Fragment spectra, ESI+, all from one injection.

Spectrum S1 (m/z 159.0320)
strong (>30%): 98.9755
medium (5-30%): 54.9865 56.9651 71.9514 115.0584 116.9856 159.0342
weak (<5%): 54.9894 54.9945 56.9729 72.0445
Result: Reads as inorganic or metal-containing ion. Observed at 3.8 min.

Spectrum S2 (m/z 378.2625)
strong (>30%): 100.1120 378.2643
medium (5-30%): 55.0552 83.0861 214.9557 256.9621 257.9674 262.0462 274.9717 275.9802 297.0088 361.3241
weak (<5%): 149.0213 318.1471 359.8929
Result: Likely formula C22H35NO4 ([M+H]+, ion C22H36NO4+). Class: Benzene and substituted derivatives. Observed at 3.6 min.
Assigned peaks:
  55.0552 C4H7+
  83.0861 C6H11+
  100.1120 C6H14N+
  378.2643 C22H36NO4+ (precursor)

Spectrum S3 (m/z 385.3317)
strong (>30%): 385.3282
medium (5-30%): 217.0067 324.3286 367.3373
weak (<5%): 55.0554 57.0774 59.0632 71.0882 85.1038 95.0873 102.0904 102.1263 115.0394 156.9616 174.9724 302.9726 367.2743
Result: The ion is C23H45O4+. This ion alone may not settle the call. Observed at 3.5 min.

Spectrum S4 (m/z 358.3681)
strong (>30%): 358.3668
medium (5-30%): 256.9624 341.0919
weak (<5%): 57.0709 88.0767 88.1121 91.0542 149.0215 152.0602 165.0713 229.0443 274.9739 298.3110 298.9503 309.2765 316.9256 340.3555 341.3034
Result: Ion formula probably C22H48NO2+. Observed at 3.6 min.

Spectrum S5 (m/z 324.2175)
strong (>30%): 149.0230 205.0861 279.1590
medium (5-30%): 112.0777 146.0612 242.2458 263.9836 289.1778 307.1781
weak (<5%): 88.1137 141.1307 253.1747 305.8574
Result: Mass differences fit C2H7N to 279.1590. Formula candidates: C18H30NO4+ (45% of fragment height). If C18H30NO4+: assigned ions: 289.1778 C18H25O3+, 279.1590 C16H23O4+, 149.0230 C8H5O3+. Observed at 3.6 min.

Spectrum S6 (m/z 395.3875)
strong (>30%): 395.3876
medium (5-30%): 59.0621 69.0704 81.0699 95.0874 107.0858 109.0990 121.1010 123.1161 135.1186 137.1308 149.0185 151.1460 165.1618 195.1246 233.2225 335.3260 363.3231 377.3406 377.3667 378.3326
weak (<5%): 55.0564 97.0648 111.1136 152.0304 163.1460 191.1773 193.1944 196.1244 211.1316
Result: The ion is C26H51O2+. This scan alone may not settle the call. Observed at 3.8 min.

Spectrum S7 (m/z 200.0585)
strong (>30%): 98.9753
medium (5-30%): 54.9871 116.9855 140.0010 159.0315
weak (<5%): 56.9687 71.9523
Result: Reads as calcium adduct ion (CaC7H14NO3+). Observed at 3.5 min.

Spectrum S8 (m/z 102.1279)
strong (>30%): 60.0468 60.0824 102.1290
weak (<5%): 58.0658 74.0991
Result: Ion formula probably C6H16N+. Some main peaks are unassigned, so the spectrum may be mixed. Observed at 3.7 min.

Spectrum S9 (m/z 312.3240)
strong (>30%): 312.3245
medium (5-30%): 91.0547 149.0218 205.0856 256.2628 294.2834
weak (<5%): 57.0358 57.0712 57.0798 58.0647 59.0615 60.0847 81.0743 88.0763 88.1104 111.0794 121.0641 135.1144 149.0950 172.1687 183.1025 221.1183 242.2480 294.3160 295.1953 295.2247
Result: Small ions: 91.0547 C7H7+, 88.0763 C4H10NO+. Observed at 3.7 min.

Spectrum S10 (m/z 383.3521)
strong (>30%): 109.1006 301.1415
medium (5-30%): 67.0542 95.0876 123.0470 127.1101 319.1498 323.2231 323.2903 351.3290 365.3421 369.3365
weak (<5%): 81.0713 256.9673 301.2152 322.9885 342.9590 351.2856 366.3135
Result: Mass differences fit H2O to 365.3421. Small ions: 109.1006 C8H13+, 67.0542 C5H7+. Observed at 3.7 min.

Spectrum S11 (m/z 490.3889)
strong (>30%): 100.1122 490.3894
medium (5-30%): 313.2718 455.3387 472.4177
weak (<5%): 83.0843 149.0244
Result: Likely formula C30H51NO4 ([M+H]+, ion C30H52NO4+). Class: Steroids and steroid derivatives. Observed at 3.4 min.
Assigned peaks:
  83.0843 C6H11+
  100.1122 C6H14N+
  313.2718 C19H37O3+
  490.3894 C30H52NO4+ (precursor)

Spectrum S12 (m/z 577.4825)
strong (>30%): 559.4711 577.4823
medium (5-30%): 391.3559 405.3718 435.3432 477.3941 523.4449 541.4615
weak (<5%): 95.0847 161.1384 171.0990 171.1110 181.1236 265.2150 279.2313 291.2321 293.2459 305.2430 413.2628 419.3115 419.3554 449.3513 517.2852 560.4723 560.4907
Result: Ion formula probably C36H65O5+. Observed at 3.5 min.
Assigned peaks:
  95.0847 C7H11+
  279.2313 C18H31O2+
  291.2321 C19H31O2+
  391.3559 C26H47O2+
  405.3718 C27H49O2+
  477.3941 C30H53O4+
  541.4615 C36H61O3+ (2 H2O lost)
  559.4711 C36H63O4+ (H2O lost)
  577.4823 C36H65O5+ (precursor)

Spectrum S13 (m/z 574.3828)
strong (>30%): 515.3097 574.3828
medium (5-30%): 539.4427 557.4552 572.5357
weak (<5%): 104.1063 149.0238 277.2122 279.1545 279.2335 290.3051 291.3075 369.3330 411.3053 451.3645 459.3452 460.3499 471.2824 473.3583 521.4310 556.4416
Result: Likely formula C28H58NO7P ([M+Na]+, ion C28H58NNaO7P+). Class: Glycerophospholipids. Observed at 3.4 min.
Assigned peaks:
  104.1063 C5H14NO+
  149.0238 C8H5O3+
  277.2122 C16H30NaO2+
  279.2335 C18H31O2+
  460.3499 C23H52NNaO4P+
  515.3097 C25H49NaO7P+ (C3H9N lost)
  574.3828 C28H58NNaO7P+ (precursor)

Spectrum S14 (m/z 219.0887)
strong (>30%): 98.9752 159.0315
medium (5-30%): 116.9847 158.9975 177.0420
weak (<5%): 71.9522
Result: Reads as metal adduct ion. Observed at 3.6 min.

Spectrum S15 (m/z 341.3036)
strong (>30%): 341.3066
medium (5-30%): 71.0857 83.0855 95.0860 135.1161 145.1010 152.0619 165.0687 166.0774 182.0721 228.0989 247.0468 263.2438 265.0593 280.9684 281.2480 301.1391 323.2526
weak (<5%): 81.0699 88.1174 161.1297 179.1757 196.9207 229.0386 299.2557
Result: Ion formula probably C21H41O3+. This scan alone may not settle the call. Observed at 3.8 min.

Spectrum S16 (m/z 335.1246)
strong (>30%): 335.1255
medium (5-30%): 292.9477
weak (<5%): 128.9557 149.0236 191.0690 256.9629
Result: The ion is C19H20NaO4+. This ion alone may not settle the call. Observed at 3.8 min.

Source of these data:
Organism: Homo sapiens
Study design: Serum lipidomics of patients with secondary progressive multiple sclerosis (SPMS) compared with benign multiple sclerosis (BMS). The aim is to find lipid biomarkers that distinguish SPMS from BMS. Pooled plasma, lipid standards and experiment pool runs serve as controls.
Preparation in this study: Serum lipid extraction.
Material: serum
Method: LC-QTOF positive mode
Clinical group: benign multiple sclerosis
Project: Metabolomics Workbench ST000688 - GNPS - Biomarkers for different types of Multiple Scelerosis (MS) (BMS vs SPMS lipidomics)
